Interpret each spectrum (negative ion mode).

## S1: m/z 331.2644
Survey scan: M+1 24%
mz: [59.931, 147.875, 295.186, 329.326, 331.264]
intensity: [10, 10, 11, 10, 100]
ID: Best ion formula, uncertain: C22H35O2-. Retention time: 11.5 min. Collision energy 35.

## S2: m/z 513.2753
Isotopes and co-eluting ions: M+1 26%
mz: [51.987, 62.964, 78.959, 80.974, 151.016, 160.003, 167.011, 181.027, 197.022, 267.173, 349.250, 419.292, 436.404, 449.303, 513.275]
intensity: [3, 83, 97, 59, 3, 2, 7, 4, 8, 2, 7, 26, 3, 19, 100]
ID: Candidate ion formulas, none certain: C23H47O8P2- (score 0.90, explains 87%). Under C23H47O8P2-: fragments: 419.292 C22H44O5P-, 349.250 C18H38O4P-, 181.027 C5H10O5P-, 167.011 C4H8O5P-, 80.974 H2O3P-, 78.959 O3P-. Retention time: 11.5 min. Collision energy 35.

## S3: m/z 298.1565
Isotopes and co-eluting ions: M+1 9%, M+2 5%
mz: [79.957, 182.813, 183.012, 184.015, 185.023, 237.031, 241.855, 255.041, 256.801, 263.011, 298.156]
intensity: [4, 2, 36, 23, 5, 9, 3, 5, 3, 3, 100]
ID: The ion is C16H25O3S-. The selected precursor is its M+1 isotope peak. Retention time: 11.5 min. Collision energy 35.

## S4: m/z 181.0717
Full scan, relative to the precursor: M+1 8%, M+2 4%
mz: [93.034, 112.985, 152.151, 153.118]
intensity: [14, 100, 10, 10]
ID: Best ion formula, uncertain: C6H13O6-. This scan alone may not settle the call. Some main peaks are unassigned, so the spectrum may be mixed. Retention time: 11.5 min. Collision energy 35.

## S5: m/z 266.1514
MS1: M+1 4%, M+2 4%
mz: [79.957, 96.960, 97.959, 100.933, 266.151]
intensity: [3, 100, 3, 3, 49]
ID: [M-H]- of C12H26O4S; probably Dodecyl sulfate, CCCCCCCCCCCCOS(=O)(=O)O or a near isomer. Class: Organic sulfuric acids and derivatives. The selected precursor is its M+1 isotope peak. Retention time: 11.5 min. Collision energy 35.

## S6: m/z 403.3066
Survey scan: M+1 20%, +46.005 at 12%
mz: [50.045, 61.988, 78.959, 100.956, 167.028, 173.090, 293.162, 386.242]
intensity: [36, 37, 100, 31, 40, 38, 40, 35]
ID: Best ion formula, uncertain: C22H43O6-. Some main peaks are unassigned, so the spectrum may be mixed. Retention time: 11.5 min. Collision energy 35.

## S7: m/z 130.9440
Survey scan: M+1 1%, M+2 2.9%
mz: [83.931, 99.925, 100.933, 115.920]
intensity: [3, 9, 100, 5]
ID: Reads as inorganic or metal-containing ion. Retention time: 11.5 min. Collision energy 35.

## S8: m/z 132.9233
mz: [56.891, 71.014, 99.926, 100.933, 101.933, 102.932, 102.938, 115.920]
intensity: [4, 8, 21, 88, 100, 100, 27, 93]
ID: Reads as inorganic or metal-containing ion. Retention time: 11.5 min. Collision energy 35.

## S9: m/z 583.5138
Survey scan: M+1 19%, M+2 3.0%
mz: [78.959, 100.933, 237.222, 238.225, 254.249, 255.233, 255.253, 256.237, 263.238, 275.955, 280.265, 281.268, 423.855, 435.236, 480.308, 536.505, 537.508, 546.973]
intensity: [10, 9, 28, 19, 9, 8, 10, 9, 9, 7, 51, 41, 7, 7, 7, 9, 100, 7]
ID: The ion is C35H68NO5-. The selected precursor is its M+1 isotope peak. Retention time: 11.5 min. Collision energy 35.

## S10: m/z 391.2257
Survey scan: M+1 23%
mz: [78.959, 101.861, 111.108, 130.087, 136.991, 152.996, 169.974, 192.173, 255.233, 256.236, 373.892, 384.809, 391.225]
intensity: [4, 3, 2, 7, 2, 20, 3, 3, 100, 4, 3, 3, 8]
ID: [M-H]- of C19H37O6P; a weak lead is CPA(16:0/0:0), CCCCCCCCCCCCCCCC(=O)OCC1COP(=O)(O)O1 or something close to it. Retention time: 11.5 min. Collision energy 35.
Possible structures for C19H37O6P [M-H]- (probability): 0.61 CPA(16:0/0:0), CCCCCCCCCCCCCCCC(=O)OCC1COP(=O)(O)O1; 0.39 something else
Fragment ions: 78.959 O3P-; 152.996 C3H6O5P-; 255.233 C16H31O2- (loss of C3H5O4P); 391.225 C19H36O6P- (precursor)

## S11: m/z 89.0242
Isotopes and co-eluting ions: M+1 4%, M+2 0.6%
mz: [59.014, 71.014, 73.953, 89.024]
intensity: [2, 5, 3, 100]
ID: Best ion formula, uncertain: C3H5O3-. Retention time: 11.5 min. Collision energy 35.
Possible structures for C3H6O3 [M-H]- (probability): 0.27 Dihydroxyacetone, O=C(CO)CO; 0.73 something else
Fragment ions: 59.014 C2H3O2- (loss of CH2O); 71.014 C3H3O2- (loss of H2O); 89.024 C3H5O3- (precursor)

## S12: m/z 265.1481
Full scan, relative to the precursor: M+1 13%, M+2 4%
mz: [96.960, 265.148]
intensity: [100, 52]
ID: [M-H]- of C12H26O4S; probably Dodecyl sulfate, CCCCCCCCCCCCOS(=O)(=O)O or a near isomer. Class: Organic sulfuric acids and derivatives. Retention time: 11.5 min. Collision energy 35.
Possible structures for C12H26O4S [M-H]- (probability): 0.79 Dodecyl sulfate, CCCCCCCCCCCCOS(=O)(=O)O; 0.21 something else
Fragment ions: 96.960 HO4S- (loss of C12H24); 265.148 C12H25O4S- (precursor)

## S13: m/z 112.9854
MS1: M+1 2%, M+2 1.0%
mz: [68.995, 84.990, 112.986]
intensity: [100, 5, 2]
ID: Likely formula C2HF3O2 ([M-H]-, ion C2F3O2-). Class: Carboxylic acids and derivatives. This scan alone may not settle the call. Retention time: 11.5 min. Collision energy 35.
Possible structures for C2HF3O2 [M-H]- (probability): 0.44 Trifluoroacetic acid, O=C(O)C(F)(F)F; 0.11 2,2-difluoro-2-hydroxyacetyl fluoride, O=C(F)C(O)(F)F; 0.03 difluoromethyl carbonofluoridate, O=C(F)OC(F)F; 0.42 something else
Fragment ions: 68.995 CF3- (loss of CO2); 84.990 CF3O- (loss of CO); 112.986 C2F3O2- (precursor)

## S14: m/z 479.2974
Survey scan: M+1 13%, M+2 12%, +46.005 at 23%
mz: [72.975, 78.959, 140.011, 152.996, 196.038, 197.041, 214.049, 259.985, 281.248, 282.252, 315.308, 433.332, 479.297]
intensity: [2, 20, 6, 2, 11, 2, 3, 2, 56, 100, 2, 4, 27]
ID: The ion is C23H45NO7P-. The selected precursor is its M+1 isotope peak. Retention time: 11.5 min. Collision energy 35.

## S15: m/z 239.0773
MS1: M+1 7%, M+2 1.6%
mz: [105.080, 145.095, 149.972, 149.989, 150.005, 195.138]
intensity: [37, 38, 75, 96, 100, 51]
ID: Best ion formula, uncertain: C8H15O8-. This scan alone may not settle the call. Some main peaks are unassigned, so the spectrum may be mixed. Retention time: 11.5 min. Collision energy 35.

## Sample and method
Species: Homo sapiens
MS platform: Thermo Fusion Tribrid Orbitrap
Preparation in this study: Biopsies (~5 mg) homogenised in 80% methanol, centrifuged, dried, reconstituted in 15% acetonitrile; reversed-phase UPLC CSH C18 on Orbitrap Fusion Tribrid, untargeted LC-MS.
Sample: clinical group: ulcerative colitis; treatment: before FMT-AID; material: colon biopsy; factor: Pre-FMT; sample source: Biopsy
Dataset: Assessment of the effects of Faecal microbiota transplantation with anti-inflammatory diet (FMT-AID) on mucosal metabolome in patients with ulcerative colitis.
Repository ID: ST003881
